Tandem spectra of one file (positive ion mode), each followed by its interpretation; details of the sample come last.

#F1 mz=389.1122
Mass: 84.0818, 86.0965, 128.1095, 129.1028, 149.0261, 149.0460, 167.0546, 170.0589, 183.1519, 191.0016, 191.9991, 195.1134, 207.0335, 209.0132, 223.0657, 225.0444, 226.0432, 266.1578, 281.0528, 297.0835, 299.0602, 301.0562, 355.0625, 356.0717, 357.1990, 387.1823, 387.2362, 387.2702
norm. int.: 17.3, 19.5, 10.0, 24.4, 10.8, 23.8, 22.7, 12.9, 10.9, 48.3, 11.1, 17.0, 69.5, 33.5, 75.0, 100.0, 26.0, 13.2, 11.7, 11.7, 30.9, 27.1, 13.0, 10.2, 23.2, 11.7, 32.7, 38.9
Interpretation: Small ions: 129.1028 C6H13N2O+, 86.0965 C5H12N+, 84.0818 C5H10N+. Possible markers: 86.0965 (leucine or isoleucine immonium), 84.0818 (lysine or pipecolate immonium). No formula scored well. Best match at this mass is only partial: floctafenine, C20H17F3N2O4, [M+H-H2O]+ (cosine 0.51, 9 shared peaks). Retention time: 1.6 min.

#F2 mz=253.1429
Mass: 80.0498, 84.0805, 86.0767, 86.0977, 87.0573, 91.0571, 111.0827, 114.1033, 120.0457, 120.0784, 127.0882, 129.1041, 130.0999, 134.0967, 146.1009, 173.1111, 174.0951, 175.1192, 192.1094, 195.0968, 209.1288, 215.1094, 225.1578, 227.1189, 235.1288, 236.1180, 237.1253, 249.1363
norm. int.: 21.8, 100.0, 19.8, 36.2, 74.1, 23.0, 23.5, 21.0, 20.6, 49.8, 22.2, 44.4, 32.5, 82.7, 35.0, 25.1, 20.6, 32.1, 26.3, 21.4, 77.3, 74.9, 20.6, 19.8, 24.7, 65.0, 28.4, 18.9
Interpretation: Small ions: 134.0967 C9H12N+, 84.0805 C5H10N+, 80.0498 C5H6N+. Possible markers: 84.0805 (lysine or pipecolate immonium). No formula scored well. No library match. Retention time: 1.7 min.

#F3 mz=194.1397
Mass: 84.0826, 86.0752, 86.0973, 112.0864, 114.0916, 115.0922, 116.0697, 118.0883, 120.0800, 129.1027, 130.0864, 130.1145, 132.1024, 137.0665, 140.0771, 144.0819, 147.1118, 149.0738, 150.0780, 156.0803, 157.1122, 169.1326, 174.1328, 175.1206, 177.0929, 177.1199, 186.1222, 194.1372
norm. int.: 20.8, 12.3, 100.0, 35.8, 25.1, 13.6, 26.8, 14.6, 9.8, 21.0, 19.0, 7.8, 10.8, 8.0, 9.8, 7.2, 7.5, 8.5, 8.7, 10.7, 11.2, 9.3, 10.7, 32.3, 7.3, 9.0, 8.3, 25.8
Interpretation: Best ion formula, uncertain: C8H20NO4+. This scan alone may not settle the call. Confidence 0.80. Retention time: 2.3 min.

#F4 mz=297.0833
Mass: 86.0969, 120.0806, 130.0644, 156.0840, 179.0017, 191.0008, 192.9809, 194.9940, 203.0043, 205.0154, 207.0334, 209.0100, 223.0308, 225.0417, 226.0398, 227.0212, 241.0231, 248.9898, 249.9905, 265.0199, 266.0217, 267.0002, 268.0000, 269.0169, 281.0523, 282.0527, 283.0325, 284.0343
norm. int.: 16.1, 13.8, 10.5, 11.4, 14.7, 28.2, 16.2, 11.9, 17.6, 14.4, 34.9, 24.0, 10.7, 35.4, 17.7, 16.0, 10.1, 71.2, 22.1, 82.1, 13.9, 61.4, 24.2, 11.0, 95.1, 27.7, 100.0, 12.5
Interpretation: Reads as siloxane background ion. This scan alone may not settle the call. Confidence 0.93. Retention time: 2.8 min.

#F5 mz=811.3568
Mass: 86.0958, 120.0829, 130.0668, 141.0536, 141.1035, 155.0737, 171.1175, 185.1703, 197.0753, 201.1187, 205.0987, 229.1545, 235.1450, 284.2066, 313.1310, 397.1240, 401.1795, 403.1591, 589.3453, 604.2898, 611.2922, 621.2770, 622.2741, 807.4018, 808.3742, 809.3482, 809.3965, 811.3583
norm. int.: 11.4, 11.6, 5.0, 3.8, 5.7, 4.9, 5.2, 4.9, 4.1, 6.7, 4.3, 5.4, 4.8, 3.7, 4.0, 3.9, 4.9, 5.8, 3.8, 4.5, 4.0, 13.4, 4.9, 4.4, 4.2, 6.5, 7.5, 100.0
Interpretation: Small ions: 171.1175 C13H15+, 141.1035 C7H13N2O+, 86.0958 C5H12N+. Possible markers: 86.0958 (leucine or isoleucine immonium). No formula scored well. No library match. Retention time: 3.0 min.

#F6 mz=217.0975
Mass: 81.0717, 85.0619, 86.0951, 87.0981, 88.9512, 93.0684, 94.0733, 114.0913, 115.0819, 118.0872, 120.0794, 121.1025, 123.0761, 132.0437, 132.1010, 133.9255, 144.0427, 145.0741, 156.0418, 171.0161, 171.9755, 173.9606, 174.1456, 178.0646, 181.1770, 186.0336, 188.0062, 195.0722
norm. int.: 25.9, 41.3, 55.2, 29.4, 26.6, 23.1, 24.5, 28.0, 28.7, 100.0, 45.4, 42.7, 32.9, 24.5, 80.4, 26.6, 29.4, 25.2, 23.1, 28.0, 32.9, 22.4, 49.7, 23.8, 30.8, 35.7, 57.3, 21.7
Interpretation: No formula scored well. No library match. Retention time: 3.1 min.

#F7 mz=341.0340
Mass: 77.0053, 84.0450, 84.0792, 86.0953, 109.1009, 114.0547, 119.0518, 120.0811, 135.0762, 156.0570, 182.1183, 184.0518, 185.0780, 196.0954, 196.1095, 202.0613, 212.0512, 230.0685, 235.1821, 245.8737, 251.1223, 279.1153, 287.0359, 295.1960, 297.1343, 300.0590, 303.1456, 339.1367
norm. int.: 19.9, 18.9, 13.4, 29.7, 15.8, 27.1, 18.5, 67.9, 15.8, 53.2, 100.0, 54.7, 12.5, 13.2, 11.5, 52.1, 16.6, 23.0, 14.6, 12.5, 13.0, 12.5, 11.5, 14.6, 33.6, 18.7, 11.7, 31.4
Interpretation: Small ions: 120.0811 C8H10N+, 114.0547 C5H8NO2+, 84.0450 C4H6NO+. Possible markers: 120.0811 (phenylalanine immonium), 84.0450 (glutamate or glutamine fragment). No formula scored well. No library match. Retention time: 3.1 min.

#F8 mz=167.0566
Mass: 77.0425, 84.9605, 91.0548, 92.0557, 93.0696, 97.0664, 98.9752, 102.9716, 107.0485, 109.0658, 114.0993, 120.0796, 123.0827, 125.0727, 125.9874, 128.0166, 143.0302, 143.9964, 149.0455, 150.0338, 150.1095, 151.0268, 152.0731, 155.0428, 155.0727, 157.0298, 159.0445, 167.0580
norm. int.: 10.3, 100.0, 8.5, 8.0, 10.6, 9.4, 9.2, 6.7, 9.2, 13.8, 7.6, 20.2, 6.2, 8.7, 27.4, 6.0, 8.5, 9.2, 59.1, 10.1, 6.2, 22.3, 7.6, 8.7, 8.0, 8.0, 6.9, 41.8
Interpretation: Losses from the precursor: H2O to 149.0455. Small ions: 93.0696 C7H9+, 91.0548 C7H7+. No formula scored well. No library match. Retention time: 3.3 min.

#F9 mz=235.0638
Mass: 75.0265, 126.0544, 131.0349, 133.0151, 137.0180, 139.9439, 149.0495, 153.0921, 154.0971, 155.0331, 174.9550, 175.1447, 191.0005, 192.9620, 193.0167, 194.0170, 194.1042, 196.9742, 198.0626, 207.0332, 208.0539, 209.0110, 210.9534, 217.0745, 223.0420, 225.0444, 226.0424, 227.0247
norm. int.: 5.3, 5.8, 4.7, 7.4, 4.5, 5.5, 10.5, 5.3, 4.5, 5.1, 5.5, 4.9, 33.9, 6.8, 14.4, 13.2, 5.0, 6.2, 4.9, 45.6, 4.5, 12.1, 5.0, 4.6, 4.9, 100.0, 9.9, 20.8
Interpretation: Losses from the precursor: C2H4 to 207.0332, C3H6 to 193.0167. Small ions: 153.0921 C9H13O2+. No formula scored well. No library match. Retention time: 3.7 min.

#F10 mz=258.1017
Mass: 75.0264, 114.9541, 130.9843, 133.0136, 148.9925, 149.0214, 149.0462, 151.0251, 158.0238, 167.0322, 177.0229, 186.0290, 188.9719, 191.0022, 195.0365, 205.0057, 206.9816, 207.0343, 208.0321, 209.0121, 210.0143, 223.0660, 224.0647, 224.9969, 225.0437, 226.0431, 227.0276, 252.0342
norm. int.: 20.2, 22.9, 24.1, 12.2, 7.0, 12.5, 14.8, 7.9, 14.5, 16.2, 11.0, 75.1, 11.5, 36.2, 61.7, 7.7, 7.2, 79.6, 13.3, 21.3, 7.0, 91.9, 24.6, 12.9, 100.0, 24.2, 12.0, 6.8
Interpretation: Reads as siloxane background ion. Confidence 0.95. Retention time: 3.7 min.

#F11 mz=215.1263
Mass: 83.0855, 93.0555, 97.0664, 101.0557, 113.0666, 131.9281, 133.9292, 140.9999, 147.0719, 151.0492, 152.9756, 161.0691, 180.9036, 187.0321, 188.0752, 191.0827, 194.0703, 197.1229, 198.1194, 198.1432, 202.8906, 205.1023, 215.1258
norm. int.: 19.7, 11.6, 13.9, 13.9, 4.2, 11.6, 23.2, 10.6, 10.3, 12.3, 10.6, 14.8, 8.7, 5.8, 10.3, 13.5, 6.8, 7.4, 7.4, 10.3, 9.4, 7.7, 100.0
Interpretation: Small ions: 93.0555 C3H9O3+, 83.0855 C6H11+. No formula scored well. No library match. Retention time: 4.0 min.

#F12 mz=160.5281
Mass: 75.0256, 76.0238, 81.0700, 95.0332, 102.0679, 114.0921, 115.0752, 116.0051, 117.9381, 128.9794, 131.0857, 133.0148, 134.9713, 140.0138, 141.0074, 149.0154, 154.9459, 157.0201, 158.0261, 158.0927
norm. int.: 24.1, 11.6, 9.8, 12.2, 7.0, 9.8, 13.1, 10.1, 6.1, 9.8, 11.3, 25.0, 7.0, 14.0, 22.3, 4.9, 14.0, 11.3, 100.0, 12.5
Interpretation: No formula scored well. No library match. Retention time: 4.0 min.

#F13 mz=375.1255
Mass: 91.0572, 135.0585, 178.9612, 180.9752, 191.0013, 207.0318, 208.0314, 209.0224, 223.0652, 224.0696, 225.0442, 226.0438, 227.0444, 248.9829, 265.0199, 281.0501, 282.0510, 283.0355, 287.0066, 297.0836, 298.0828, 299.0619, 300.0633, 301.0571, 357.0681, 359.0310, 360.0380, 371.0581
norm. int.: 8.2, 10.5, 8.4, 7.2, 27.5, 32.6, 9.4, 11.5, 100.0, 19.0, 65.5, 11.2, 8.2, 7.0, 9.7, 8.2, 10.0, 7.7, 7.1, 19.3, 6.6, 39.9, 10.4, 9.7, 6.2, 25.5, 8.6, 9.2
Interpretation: Reads as siloxane background ion. Confidence 0.95. Retention time: 4.7 min.

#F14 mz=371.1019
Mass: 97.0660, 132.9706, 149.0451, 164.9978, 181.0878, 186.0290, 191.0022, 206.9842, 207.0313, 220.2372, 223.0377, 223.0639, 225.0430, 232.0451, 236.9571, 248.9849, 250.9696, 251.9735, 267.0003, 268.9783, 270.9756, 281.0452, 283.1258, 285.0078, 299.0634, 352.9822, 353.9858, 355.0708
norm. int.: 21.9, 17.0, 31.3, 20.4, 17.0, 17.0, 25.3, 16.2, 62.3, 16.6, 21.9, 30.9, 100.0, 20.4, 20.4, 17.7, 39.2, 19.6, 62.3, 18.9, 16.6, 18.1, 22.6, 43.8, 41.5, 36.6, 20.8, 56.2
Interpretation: Losses from the precursor: C6H10O4 to 225.0430. Small ions: 97.0660 C6H9O+. No formula scored well. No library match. Retention time: 4.7 min.

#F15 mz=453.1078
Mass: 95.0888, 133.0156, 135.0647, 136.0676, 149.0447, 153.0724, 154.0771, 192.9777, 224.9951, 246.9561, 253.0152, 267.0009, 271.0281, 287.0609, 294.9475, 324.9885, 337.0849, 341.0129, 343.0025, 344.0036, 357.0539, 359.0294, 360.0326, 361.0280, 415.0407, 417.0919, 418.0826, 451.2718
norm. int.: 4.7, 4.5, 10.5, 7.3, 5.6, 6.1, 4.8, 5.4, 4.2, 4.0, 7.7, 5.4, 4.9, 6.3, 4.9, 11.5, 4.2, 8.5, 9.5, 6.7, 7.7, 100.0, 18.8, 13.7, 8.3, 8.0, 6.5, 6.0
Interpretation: Tentative formulas, best first: C18H21N4O8S+ 0.11. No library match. Retention time: 4.9 min.

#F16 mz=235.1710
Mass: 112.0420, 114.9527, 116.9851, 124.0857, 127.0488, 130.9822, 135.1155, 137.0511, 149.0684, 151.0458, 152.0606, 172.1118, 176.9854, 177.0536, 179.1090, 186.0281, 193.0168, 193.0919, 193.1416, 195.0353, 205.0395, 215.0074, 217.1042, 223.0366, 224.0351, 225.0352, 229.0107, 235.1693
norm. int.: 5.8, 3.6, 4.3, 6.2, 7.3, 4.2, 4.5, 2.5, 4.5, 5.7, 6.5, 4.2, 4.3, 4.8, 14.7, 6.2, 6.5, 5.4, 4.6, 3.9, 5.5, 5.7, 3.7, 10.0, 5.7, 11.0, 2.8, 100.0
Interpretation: Losses from the precursor: C4H8 to 179.1090. Ion formula C15H23O2+; adduct and structure open. This scan alone may not settle the call. Retention time: 4.9 min.

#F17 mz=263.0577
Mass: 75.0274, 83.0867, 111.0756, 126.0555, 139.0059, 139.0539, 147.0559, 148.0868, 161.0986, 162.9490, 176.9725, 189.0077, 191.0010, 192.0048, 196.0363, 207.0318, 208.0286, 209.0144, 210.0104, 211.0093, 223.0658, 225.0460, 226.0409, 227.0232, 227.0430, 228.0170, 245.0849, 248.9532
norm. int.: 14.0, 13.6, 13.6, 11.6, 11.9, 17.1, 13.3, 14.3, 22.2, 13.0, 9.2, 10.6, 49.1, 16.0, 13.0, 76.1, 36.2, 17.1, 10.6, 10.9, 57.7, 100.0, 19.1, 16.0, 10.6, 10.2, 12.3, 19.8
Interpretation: Reads as siloxane background ion. Confidence 0.95. Retention time: 5.2 min.

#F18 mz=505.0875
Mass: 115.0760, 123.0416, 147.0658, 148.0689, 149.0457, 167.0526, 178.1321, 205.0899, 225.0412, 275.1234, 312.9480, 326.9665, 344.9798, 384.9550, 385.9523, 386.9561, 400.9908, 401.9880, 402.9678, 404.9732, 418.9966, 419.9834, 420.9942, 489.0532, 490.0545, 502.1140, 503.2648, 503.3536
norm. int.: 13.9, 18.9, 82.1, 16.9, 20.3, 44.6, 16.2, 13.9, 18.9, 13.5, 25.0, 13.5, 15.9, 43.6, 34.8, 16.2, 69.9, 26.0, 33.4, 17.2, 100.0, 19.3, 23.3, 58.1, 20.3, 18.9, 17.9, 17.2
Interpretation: Small ions: 115.0760 C6H11O2+. No formula scored well. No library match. Retention time: 5.3 min.

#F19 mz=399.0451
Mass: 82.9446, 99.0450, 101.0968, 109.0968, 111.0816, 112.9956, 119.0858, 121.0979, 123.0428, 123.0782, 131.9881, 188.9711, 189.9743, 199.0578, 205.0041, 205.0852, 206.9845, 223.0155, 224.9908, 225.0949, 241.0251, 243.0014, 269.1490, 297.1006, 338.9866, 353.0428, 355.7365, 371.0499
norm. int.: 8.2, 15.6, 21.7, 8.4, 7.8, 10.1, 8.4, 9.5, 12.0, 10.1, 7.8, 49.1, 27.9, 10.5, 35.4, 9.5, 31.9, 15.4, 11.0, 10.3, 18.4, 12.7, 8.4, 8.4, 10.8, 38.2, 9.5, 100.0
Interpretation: Losses from the precursor: CO to 371.0499. Small ions: 119.0858 C9H11+, 101.0968 C6H13O+, 99.0450 C5H7O2+. No formula scored well. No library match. Retention time: 5.3 min.

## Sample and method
Species: Eggerthella lenta
Instrument: maXis
Preparation in this study: Anaerobic culture 72 h at 37 C in ISP2 with 1% arginine; untargeted LC-MS on a maXis QTOF.
Study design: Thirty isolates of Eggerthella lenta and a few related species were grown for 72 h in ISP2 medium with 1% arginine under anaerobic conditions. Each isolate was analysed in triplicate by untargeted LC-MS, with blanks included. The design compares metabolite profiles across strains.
Medium: ISP2 with 1% arginine
Method: maXis
Strain: A2
Time: 72 h
Setting: anaerobic, 37 C
Data set: UCSF E lenta cultures of 30 isolates
Tags: culture
